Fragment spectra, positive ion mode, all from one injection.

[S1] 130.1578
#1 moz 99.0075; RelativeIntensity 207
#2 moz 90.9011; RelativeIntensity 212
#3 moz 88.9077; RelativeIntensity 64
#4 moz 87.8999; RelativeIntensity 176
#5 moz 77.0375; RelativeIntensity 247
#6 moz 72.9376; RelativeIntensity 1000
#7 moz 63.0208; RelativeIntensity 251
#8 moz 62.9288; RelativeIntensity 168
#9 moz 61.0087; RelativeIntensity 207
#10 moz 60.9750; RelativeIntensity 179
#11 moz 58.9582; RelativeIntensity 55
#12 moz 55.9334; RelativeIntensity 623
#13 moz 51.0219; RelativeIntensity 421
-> Best ion formula, uncertain: C8H20N+. A better scan would help confirm this. Some main peaks are unassigned, so the spectrum may be mixed. Elutes at 40 s.

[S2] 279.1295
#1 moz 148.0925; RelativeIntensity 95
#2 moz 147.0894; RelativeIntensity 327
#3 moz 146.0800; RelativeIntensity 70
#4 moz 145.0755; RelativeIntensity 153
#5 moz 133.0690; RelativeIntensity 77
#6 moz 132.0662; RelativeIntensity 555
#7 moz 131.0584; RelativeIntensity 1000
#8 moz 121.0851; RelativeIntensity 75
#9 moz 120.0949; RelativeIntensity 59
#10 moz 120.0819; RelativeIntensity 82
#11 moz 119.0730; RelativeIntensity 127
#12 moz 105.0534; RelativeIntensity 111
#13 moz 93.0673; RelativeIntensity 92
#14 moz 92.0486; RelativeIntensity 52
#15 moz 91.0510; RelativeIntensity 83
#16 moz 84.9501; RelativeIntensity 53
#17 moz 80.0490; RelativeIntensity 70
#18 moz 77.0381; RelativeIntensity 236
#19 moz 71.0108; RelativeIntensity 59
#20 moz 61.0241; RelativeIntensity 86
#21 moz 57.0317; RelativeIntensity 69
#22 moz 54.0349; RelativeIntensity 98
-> Likely alpha-ribazole, Cc1cc2ncn(C3OC(CO)C(O)C3O)c2cc1C (C14H18N2O4, [M+H]+). Class: Nucleoside and nucleotide analogues. Confidence 0.76. Elutes at 54 s.
Possible structures for C14H18N2O4 [M+H]+ (probability): alpha-ribazole, Cc1cc2ncn(C3OC(CO)C(O)C3O)c2cc1C: 76% | 2-(5,6-dimethylbenzimidazol-1-yl)oxane-3,4,5-triol, Cc1cc2ncn(C3OCC(O)C(O)C3O)c2cc1C: 4% | something else: 20%
Peak formulas, by exact mass: m/z 54.0349 C3H4N+ | m/z 57.0317 C3H5O+ | m/z 77.0381 C6H5+ phenyl | m/z 80.0490 C5H6N+ | m/z 91.0510 C2H7N2O2+ | m/z 92.0486 C6H6N+ | m/z 105.0534 C4H9O3+ | m/z 120.0819 C8H10N+ | m/z 121.0851 C5H13O3+ | m/z 131.0584 C8H7N2+ | m/z 132.0662 C5H10NO3+ | m/z 145.0755 C9H9N2+ (piece *n1cnc2cc(C)c(C)cc21)

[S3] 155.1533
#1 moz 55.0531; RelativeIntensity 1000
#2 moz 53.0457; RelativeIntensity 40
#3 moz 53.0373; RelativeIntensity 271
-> Likely formula C9H18N2 ([M+H]+, ion C9H19N2+). Confidence 0.90. Elutes at 56 s.
Possible structures for C9H18N2 [M+H]+ (probability): 2-[5-(aziridin-2-yl)pentyl]aziridine, C(CCC1CN1)CCC1CN1: 6% | N'-oct-7-en-4-ylmethanimidamide, C=CCCC(CCC)N=CN: 4% | 1-N'-[(Z)-4-methylhex-3-enyl]ethene-1,1-diamine, C=C(N)NCCC=C(C)CC: 4% | something else: 86%
Peak formulas, by exact mass: m/z 53.0373 C4H5+ | m/z 55.0531 C4H7+

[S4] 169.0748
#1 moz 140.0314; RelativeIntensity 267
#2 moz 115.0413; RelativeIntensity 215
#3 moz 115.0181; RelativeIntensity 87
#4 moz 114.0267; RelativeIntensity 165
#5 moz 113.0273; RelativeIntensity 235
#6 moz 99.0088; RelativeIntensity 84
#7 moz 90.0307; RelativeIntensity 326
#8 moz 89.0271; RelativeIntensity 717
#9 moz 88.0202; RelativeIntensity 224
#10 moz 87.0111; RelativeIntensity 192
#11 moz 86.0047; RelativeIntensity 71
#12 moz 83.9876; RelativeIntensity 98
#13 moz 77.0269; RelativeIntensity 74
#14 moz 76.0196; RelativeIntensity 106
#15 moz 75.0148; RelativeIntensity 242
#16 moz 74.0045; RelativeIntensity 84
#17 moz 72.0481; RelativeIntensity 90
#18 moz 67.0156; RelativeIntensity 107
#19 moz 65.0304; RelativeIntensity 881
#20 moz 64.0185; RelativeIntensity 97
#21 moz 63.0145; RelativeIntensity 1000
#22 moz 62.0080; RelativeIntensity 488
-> Ion formula C11H9N2+; adduct and structure open. A better scan would help confirm this. Some main peaks are unassigned, so the spectrum may be mixed. Elutes at 62 s.

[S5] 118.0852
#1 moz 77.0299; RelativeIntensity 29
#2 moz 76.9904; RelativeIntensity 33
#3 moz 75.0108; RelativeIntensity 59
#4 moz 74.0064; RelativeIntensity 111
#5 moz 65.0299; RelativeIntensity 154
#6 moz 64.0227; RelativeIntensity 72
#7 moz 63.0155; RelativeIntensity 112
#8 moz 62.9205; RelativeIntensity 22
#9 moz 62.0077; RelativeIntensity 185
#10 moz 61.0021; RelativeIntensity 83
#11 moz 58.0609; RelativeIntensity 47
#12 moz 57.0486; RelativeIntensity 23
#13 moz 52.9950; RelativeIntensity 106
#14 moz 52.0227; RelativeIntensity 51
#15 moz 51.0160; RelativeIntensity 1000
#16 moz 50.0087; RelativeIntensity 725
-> Ion formula C5H12NO2+; adduct and structure open. A better scan would help confirm this. Some main peaks are unassigned, so the spectrum may be mixed. Elutes at 64 s.

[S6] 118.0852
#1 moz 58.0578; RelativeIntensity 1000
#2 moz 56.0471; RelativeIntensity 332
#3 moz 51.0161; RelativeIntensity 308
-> Best ion formula, uncertain: C5H12NO2+. Some main peaks are unassigned, so the spectrum may be mixed. Elutes at 68 s.

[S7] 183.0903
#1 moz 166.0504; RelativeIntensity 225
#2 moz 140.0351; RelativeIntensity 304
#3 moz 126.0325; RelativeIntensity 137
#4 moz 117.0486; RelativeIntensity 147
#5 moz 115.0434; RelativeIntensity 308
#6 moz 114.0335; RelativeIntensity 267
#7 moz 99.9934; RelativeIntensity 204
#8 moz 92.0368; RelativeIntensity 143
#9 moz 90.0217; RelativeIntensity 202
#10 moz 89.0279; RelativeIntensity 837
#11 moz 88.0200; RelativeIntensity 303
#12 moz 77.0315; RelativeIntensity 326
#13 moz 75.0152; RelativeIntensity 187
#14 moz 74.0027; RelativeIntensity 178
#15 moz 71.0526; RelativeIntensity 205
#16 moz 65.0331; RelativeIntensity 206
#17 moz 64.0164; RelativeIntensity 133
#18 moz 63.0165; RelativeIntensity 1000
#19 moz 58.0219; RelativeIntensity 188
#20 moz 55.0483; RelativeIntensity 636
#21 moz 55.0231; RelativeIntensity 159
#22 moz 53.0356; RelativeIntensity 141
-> Best ion formula, uncertain: C12H11N2+. A better scan would help confirm this. Some main peaks are unassigned, so the spectrum may be mixed. Elutes at 68 s.

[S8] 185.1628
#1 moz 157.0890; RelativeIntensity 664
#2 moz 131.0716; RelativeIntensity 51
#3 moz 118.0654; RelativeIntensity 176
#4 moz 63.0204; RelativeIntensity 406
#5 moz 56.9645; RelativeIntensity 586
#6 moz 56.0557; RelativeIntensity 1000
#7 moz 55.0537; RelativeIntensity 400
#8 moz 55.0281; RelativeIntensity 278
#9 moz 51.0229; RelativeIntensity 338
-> Best ion formula, uncertain: C10H21N2O+. A better scan would help confirm this. Some main peaks are unassigned, so the spectrum may be mixed. Elutes at 70 s.

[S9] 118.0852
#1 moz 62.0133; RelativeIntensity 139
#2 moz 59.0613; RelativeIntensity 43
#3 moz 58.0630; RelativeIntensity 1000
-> Ion formula C5H12NO2+; adduct and structure open. A better scan would help confirm this. Some main peaks are unassigned, so the spectrum may be mixed. Elutes at 70 s.

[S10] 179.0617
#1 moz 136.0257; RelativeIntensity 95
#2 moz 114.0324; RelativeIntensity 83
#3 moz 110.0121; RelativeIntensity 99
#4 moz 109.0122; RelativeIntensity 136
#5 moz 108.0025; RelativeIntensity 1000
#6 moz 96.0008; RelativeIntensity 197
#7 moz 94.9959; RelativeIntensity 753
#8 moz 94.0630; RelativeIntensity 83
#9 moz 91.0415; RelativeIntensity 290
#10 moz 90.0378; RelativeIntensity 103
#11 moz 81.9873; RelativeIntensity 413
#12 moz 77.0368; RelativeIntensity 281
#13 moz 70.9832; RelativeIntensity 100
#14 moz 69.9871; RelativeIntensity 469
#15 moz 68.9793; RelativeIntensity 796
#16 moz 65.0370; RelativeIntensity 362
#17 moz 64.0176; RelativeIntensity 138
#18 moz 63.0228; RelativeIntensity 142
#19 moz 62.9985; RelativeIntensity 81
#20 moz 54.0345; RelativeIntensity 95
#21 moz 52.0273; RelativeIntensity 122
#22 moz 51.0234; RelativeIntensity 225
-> Tentatively N,N-dimethyl-1,3-benzothiazol-2-amine, CN(C)c1nc2ccccc2s1 (C9H10N2S, [M+H]+). Confidence 0.59. Elutes at 73 s.
Possible structures for C9H10N2S [M+H]+ (probability): N,N-dimethyl-1,3-benzothiazol-2-amine, CN(C)c1nc2ccccc2s1: 59% | something else: 41%
Peak formulas, by exact mass: m/z 51.0234 C4H3+ | m/z 54.0345 C3H4N+ | m/z 63.0228 C5H3+ | m/z 64.0176 C4H2N+ | m/z 65.0370 C5H5+ | m/z 68.9793 C3HS+ | m/z 77.0368 C6H5+ | m/z 90.0378 C3H8NS+ (loss of C6H3N) | m/z 94.9959 C5H3S+ (loss of C4H8N2)

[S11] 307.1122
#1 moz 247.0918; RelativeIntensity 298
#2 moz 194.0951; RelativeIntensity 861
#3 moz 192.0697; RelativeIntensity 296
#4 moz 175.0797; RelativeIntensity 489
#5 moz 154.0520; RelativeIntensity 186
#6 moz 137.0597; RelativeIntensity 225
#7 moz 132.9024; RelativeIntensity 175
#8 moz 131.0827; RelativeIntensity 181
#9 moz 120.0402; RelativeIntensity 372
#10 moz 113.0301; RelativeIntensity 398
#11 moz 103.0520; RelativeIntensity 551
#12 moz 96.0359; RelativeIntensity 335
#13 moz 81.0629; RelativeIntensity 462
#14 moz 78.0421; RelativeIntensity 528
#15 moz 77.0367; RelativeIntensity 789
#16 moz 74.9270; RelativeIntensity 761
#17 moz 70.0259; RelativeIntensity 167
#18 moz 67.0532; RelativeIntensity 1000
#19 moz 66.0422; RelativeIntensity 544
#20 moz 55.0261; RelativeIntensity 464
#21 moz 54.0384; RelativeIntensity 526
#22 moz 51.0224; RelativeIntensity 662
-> Precursor loses C2H4O2 to 247.0918, C6H8O6 to 131.0827. Formula: undetermined. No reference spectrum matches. Elutes at 73 s.

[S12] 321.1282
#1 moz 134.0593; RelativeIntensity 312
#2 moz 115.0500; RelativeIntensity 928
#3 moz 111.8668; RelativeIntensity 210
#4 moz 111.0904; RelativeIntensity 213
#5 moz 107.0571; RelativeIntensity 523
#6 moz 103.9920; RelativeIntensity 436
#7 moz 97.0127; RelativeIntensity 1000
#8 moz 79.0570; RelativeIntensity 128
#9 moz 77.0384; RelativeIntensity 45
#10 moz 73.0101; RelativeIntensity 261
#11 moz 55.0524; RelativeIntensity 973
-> By mass alone: 55.0524 C4H7+. Tentative formulas, best first: C12H21N2O8+ (71% of fragment height). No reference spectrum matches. Elutes at 76 s.

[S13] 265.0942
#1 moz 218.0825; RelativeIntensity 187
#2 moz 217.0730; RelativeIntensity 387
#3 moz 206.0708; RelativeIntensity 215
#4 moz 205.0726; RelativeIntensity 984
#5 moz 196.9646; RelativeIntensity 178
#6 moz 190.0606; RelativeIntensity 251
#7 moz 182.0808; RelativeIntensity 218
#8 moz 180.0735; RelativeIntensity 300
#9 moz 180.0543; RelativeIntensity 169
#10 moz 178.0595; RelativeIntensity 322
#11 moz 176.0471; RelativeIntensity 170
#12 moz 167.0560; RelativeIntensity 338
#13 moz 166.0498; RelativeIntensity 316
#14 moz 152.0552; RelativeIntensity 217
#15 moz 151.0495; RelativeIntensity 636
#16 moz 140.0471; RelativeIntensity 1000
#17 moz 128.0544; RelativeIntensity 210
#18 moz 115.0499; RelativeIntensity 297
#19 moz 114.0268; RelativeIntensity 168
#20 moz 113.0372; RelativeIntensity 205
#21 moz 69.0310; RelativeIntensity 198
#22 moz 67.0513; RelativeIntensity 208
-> Ion formula C16H13N2O2+; adduct and structure open. A better scan would help confirm this. Some main peaks are unassigned, so the spectrum may be mixed. Elutes at 76 s.

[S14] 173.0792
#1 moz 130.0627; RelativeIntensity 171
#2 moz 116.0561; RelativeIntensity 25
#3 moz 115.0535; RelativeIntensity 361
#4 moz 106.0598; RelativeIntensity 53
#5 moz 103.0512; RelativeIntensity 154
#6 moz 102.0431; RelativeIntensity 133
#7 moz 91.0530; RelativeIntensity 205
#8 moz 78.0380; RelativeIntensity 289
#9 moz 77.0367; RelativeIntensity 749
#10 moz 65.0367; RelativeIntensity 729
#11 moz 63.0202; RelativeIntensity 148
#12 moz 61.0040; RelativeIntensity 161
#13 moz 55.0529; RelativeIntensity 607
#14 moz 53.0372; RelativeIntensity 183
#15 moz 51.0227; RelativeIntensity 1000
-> Likely formula C8H12O4 ([M+H]+, ion C8H13O4+). A better scan would help confirm this. Confidence 0.75. Elutes at 78 s.
Possible structures for C8H12O4 [M+H]+ (probability): 1,4-Cyclohexanedicarboxylic acid, O=C(O)C1CCC(C(=O)O)CC1: 19% | O=C1CC2C(CC(O)C2CO)O1: 4% | something else: 77%
Peak formulas, by exact mass: m/z 51.0227 C4H3+ | m/z 53.0372 C4H5+ | m/z 55.0529 C4H7+ | m/z 65.0367 C5H5+ | m/z 77.0367 C6H5+ (loss of C2H8O4) | m/z 91.0530 C7H7+ (loss of CH6O4)

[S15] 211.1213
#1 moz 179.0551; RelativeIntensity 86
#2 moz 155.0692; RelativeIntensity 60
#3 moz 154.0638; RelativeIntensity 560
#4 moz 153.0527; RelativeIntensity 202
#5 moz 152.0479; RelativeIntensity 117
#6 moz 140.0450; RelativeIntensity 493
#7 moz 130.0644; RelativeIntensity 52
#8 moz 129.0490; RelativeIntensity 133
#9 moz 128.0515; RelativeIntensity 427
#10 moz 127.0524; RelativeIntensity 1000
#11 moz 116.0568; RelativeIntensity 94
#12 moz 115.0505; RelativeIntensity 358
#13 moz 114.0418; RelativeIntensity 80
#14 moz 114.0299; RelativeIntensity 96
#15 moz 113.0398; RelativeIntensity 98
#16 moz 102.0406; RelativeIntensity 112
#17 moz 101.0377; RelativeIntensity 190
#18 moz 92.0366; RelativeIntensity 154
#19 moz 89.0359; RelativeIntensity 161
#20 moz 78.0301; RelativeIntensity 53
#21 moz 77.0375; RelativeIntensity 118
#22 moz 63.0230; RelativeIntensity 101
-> Likely formula C14H14N2 ([M+H]+, ion C14H15N2+). A better scan would help confirm this. Confidence 0.72. Elutes at 79 s.
Peak formulas, by exact mass: m/z 63.0230 C5H3+ | m/z 77.0375 C6H5+ | m/z 101.0377 C8H5+ | m/z 113.0398 C9H5+ (loss of C5H10N2) | m/z 127.0524 C10H7+ (loss of C4H8N2) | m/z 130.0644 C9H8N+ (loss of C5H7N) | m/z 152.0479 C11H6N+ (loss of C3H9N) | m/z 154.0638 C11H8N+ (loss of C3H7N)

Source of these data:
Organism or sample type: Antarctic bacteria
Acquired on: Agilent QTOF
Study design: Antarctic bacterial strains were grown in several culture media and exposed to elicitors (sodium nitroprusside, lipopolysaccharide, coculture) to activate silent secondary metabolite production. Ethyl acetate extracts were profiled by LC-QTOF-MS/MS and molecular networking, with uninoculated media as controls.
Medium: ISP4
Study: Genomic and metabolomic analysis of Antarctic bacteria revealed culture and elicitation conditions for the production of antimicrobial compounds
Keywords: Metabolome, Antarctic, Bacteria
